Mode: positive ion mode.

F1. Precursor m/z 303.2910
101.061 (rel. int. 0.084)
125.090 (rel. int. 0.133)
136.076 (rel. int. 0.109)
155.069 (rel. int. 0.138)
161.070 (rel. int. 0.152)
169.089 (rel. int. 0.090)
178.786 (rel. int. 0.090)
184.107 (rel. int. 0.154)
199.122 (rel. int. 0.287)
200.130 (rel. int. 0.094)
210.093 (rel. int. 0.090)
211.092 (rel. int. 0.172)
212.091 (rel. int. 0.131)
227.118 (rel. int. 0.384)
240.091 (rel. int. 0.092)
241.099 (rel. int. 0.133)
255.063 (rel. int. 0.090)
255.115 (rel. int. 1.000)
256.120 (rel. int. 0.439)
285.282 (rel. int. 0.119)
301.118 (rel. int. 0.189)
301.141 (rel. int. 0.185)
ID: Not annotated. Eluted at 472 s.

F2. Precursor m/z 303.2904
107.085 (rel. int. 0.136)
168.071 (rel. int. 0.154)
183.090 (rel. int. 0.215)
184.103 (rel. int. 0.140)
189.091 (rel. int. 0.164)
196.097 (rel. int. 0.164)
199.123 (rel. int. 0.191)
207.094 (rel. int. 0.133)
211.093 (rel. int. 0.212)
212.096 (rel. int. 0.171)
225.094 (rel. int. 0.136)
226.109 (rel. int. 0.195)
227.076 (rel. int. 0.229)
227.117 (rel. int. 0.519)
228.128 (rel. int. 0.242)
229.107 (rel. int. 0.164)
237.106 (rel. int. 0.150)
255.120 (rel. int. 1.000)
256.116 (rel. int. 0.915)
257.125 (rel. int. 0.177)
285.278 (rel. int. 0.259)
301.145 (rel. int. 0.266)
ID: Tentative composition C18H39O3+. Another ion of the same compound would help confirm this. Some main peaks are unassigned, so the spectrum may be mixed. Eluted at 474 s.

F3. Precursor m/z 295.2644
81.071 (rel. int. 0.452)
83.083 (rel. int. 0.182)
93.070 (rel. int. 0.281) (C7H9+)
95.087 (rel. int. 0.477) (C7H11+)
97.101 (rel. int. 0.495) (C7H13+)
109.100 (rel. int. 0.221) (C8H13+)
111.118 (rel. int. 0.310)
119.084 (rel. int. 0.261)
123.117 (rel. int. 0.268) (C9H15+)
133.100 (rel. int. 0.155)
135.118 (rel. int. 0.259)
137.096 (rel. int. 0.257) (C9H13O+)
141.091 (rel. int. 0.142) (C8H13O2+)
147.116 (rel. int. 0.161)
161.132 (rel. int. 0.146) (C12H17+)
163.150 (rel. int. 0.239)
167.144 (rel. int. 0.214) (C11H19O+)
181.161 (rel. int. 0.197)
193.161 (rel. int. 0.186)
245.226 (rel. int. 1.000) (C18H29+ (loss of CH6O2))
263.240 (rel. int. 0.752)
264.244 (rel. int. 0.255)
ID: Ion formula C19H35O2+; adduct and structure open. A better scan would help confirm this. (p = 0.98). Eluted at 474 s.

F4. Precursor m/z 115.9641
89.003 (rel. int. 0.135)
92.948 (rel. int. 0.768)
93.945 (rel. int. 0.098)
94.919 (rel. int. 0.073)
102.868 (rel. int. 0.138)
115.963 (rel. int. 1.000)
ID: Likely inorganic or metal-containing ion. (p = 0.65). Eluted at 475 s.

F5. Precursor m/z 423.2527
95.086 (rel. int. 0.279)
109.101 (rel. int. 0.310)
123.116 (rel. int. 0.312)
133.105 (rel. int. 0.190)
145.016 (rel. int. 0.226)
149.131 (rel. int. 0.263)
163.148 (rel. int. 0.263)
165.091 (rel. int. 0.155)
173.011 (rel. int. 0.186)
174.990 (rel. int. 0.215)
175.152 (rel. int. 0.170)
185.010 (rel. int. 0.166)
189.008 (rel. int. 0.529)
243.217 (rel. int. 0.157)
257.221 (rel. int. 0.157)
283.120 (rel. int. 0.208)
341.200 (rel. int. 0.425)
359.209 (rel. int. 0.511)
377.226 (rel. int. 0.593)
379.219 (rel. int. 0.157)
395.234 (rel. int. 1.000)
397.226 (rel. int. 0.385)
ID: Low-mass fragments fit 163.148 C12H19+, 109.101 C8H13+, 95.086 C7H11+. Eluted at 476 s.

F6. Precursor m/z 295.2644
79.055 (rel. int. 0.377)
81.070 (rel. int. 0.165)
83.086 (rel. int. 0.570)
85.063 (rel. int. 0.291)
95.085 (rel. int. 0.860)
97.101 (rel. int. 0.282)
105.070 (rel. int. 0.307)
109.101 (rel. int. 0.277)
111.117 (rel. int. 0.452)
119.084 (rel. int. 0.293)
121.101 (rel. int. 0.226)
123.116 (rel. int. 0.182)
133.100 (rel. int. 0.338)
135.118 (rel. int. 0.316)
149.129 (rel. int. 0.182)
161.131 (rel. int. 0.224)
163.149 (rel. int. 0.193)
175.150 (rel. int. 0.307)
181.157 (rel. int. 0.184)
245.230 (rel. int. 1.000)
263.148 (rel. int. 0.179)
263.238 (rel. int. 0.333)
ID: Ion formula C19H35O2+; adduct and structure open. Eluted at 476 s.

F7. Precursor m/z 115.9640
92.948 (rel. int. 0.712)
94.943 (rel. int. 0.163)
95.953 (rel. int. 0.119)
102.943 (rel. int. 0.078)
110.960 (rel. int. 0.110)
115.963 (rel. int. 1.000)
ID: Likely inorganic or metal-containing ion. (p = 0.80). Eluted at 476 s.

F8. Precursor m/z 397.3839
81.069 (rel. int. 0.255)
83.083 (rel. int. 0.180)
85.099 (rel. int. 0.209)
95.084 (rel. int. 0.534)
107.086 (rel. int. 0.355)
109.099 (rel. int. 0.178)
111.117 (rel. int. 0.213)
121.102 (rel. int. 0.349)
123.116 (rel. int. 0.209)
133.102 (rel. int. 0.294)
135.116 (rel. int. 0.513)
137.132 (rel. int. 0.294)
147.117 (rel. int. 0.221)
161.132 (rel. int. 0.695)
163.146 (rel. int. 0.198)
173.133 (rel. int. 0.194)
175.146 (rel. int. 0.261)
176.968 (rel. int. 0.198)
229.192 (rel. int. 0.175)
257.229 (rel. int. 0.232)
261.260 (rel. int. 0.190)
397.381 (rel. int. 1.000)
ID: Ion formula C29H49+; adduct and structure open. Eluted at 478 s.

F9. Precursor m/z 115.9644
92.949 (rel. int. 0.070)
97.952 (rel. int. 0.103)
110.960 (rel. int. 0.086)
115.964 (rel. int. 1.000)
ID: Likely inorganic or metal-containing ion. A better scan would help confirm this. (p = 0.78). Eluted at 479 s.

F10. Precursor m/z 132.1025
79.000 (rel. int. 0.066)
79.996 (rel. int. 0.032)
86.096 (rel. int. 1.000) (C5H12N+ (loss of CH2O2))
88.004 (rel. int. 0.035)
98.006 (rel. int. 0.056)
109.928 (rel. int. 0.033)
111.019 (rel. int. 0.031)
115.019 (rel. int. 0.036)
115.967 (rel. int. 0.037)
116.970 (rel. int. 0.026)
132.103 (rel. int. 0.203) (precursor)
ID: C6H14NO2+; most likely C6H13NO2 as [M+H]+. No structure assigned. A better scan would help confirm this. (p = 0.93). Eluted at 481 s.
Chance of each structure for C6H13NO2 [M+H]+: Leucine, CC(C)CC(N)C(=O)O (0.12) | Isoleucine, CCC(C)C(N)C(=O)O (0.06) | Norleucine, CCCCC(N)C(=O)O (0.04) | none of these (0.78)

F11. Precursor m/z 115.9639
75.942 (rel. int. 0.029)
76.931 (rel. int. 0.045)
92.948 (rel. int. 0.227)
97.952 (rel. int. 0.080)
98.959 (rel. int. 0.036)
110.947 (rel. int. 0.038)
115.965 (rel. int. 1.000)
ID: Likely inorganic or metal-containing ion. A better scan would help confirm this. (p = 0.78). Eluted at 481 s.

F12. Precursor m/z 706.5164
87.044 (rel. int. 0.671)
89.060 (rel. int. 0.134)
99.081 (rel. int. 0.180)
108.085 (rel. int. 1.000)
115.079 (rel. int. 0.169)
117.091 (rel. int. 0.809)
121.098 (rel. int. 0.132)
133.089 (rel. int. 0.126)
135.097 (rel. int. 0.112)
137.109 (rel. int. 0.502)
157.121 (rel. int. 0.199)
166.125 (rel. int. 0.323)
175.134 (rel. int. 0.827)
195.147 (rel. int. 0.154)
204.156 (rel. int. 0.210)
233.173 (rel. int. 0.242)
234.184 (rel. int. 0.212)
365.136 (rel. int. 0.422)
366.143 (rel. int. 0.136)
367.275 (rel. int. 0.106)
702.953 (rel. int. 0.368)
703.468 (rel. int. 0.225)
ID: Low-mass fragments fit 99.081 C6H11O+, 89.060 C4H9O2+, 87.044 C4H7O2+. Eluted at 483 s.

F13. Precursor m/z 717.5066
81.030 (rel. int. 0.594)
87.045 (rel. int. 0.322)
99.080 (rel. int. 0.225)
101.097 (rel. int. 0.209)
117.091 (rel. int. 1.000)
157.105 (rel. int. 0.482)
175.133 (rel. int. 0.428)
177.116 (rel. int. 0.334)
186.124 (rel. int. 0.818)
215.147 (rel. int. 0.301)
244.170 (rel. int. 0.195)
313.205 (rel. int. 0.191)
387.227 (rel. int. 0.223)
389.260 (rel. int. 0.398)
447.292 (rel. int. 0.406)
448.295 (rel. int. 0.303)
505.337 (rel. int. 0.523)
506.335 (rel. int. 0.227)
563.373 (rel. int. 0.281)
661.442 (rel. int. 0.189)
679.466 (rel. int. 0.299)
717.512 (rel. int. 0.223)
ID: Precursor loses C4H8 to 661.442. Low-mass fragments fit 101.097 C6H13O+, 87.045 C4H7O2+. Eluted at 484 s.

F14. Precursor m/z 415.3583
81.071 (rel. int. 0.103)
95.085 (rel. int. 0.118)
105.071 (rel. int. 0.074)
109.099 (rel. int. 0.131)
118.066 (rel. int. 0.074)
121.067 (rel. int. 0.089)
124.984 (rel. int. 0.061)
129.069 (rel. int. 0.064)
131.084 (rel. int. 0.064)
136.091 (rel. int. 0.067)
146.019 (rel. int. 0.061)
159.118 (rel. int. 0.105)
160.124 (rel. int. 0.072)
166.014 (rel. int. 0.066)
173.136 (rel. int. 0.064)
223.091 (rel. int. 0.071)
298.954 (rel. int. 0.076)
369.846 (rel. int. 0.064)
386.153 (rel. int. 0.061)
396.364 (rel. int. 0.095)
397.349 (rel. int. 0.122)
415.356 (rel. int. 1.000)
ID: Tentative composition C28H47O2+. Eluted at 484 s.

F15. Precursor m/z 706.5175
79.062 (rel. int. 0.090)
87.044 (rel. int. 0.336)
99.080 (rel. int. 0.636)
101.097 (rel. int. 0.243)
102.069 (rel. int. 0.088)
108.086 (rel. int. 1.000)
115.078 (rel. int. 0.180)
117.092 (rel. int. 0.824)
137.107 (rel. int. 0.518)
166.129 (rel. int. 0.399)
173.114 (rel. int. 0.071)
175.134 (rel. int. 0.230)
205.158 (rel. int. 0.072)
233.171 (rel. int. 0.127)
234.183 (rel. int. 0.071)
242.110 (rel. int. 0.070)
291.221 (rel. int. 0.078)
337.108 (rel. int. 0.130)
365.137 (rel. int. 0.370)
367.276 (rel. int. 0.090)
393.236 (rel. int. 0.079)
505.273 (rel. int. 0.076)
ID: Low-mass fragments fit 117.092 C6H13O2+, 101.097 C6H13O+, 87.044 C4H7O2+. Eluted at 484 s.

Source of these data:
Sample origin: Homo sapiens
Mass spectrometer: maXis
Study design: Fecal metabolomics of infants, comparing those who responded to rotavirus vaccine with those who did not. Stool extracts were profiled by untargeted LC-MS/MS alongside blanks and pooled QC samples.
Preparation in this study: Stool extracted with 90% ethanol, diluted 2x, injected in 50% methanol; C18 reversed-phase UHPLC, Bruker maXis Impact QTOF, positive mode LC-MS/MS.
Treatment: antibiotic use: <1 week
Cesarean delivery: No
Material: stool
Extract: 90% ethanol
Clinical group: rotavirus vaccine responder
Dataset: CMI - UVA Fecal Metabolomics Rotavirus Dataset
